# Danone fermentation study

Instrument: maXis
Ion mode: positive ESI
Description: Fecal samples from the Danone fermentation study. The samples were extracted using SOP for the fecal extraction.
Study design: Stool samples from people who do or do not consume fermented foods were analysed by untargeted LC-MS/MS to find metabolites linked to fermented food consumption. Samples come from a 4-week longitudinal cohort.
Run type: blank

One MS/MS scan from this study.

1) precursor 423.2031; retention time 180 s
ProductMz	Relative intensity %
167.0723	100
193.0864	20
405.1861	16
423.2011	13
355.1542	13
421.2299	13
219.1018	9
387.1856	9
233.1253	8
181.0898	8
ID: Tentative composition C22H31O8+. Estimated probability 0.58.
Candidates for C22H30O8 [M+H]+, with the chance of each: 31% 5,5'-Dimethoxysecoisolariciresinol, COc1cc(CC(CO)C(CO)Cc2cc(OC)c(O)c(OC)c2)cc(OC)c1O; 4% COc1cccc(OC)c1OCCOCCOCCOc1c(OC)cccc1OC; 3% COc1cc(CCc2cc(OC)c(OCCOCCO)c(OC)c2)cc(OC)c1O; 62% none of these
Peaks: 167.0723 = C9H11O3+; 193.0864 = C11H13O3+; 219.1018 = C13H15O3+; 355.1542 = C21H23O5+ (CH8O3 lost); 423.2011 = precursor
